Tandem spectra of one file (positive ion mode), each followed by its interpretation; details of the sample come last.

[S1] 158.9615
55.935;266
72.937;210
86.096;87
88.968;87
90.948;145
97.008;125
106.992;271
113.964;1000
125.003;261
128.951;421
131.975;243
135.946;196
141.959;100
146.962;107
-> Likely inorganic or metal-containing ion. Elutes at 114 s.

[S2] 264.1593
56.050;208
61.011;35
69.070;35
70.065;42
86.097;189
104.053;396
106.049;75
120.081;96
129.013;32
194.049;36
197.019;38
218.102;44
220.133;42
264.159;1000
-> Best ion formula, uncertain: C15H22NO3+. This scan alone may not settle the call. Elutes at 114 s.

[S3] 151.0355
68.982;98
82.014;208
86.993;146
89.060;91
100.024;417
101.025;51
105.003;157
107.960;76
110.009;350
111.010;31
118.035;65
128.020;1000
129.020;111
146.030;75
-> Reads as magnesium adduct ion (MgC5H7N2O2+). Elutes at 117 s.

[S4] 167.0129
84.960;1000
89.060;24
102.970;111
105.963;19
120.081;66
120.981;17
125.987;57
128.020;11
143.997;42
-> Likely inorganic or metal-containing ion. Elutes at 112 s.

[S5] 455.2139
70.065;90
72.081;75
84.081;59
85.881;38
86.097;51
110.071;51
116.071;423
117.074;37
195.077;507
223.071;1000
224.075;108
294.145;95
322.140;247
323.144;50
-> Best ion formula, uncertain: C20H31N4O8+. This ion alone may not settle the call. Elutes at 111 s.

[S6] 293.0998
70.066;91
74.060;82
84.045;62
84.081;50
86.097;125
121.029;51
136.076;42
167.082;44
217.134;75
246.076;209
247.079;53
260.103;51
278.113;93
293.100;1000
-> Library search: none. No formula scored well. Low-mass fragments fit 86.097 C5H12N+, 74.060 C3H8NO+, 70.066 C4H8N+. Elutes at 116 s.

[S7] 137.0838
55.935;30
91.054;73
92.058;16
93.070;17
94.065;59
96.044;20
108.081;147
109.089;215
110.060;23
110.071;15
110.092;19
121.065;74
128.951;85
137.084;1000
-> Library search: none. No formula scored well. Losses from the precursor: CO to 109.089. Low-mass fragments fit 121.065 C8H9O+, 108.081 C7H10N+, 91.054 C7H7+. Elutes at 113 s.

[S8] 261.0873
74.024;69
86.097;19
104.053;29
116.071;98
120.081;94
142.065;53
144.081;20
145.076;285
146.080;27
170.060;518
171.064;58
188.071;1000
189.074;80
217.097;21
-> [M+H]+ of C13H12N2O4, probably O=C(O)C1Cc2c([nH]c3ccccc23)C(C(=O)O)N1. Elutes at 118 s.
Possible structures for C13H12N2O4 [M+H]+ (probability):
  O=C(O)C1Cc2c([nH]c3ccccc23)C(C(=O)O)N1 72%
  something else 28%

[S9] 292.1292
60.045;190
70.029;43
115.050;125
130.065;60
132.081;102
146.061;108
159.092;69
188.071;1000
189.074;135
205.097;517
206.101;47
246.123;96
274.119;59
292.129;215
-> Likely NC(CO)C(=O)NC(Cc1c[nH]c2ccccc12)C(=O)O or a close isomer (C14H17N3O4, [M+H]+). Likely class: Carboxylic acids and derivatives. Elutes at 111 s.
Possible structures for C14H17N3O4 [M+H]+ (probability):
  NC(CO)C(=O)NC(Cc1c[nH]c2ccccc12)C(=O)O 72%
  something else 28%

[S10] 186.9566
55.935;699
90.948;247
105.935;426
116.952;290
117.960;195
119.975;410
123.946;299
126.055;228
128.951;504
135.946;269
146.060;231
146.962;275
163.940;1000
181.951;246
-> Likely inorganic or metal-containing ion. Elutes at 109 s.

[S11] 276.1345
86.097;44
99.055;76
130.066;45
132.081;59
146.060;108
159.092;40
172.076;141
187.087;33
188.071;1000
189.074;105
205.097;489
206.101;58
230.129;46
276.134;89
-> Likely Alanyl-tryptophan, CC(N)C(=O)NC(Cc1c[nH]c2ccccc12)C(=O)O or a close isomer (C14H17N3O3, [M+H]+). Likely class: Carboxylic acids and derivatives. Elutes at 120 s.
Possible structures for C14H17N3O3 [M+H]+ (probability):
  Alanyl-tryptophan, CC(N)C(=O)NC(Cc1c[nH]c2ccccc12)C(=O)O 73%
  something else 27%

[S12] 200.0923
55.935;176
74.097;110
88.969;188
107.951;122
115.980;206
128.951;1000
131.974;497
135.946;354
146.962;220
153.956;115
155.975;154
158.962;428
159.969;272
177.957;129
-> Best ion formula, uncertain: C9H14NO4+. The call may need more than this one scan. Some main peaks are unassigned, so the spectrum may be mixed. Elutes at 111 s.

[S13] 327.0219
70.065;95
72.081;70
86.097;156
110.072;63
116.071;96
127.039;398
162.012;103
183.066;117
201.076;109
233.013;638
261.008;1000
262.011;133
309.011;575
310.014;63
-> [M+H]+ of C11H10N4O4S2, probably Hirudonucleodisulfide b, CSc1c(C(O)CO)sc2nc3[nH]c(=O)[nH]c(=O)c3nc12. Likely class: Pteridines and derivatives. Elutes at 119 s.
Possible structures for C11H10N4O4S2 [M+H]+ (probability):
  Hirudonucleodisulfide b, CSc1c(C(O)CO)sc2nc3[nH]c(=O)[nH]c(=O)c3nc12 72%
  something else 28%

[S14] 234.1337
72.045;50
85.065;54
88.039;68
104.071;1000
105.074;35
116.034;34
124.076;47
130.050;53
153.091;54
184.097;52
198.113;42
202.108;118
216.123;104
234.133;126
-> Tentatively Methyl pantothenate, COC(=O)CCNC(=O)C(O)C(C)(C)CO (C10H19NO5, [M+H]+). Likely class: Carboxylic acids and derivatives. Elutes at 112 s.
Possible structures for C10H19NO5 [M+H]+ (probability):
  Methyl pantothenate, COC(=O)CCNC(=O)C(O)C(C)(C)CO 65%
  something else 35%

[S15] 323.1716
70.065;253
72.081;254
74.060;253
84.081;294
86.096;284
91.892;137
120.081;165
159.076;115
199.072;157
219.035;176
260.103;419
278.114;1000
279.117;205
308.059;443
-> Likely formula C15H22N4O4 ([M+H]+, ion C15H23N4O4+). Elutes at 116 s.

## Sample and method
Species: Homo sapiens
Instrument: Q Exactive
Preparation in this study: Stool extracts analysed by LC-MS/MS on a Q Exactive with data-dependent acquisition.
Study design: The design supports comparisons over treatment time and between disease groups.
Clinical group: Crohn's disease
Material: feces
Time: week 6
Project: Untargeted Metabolomics Samples UCSD
Accession: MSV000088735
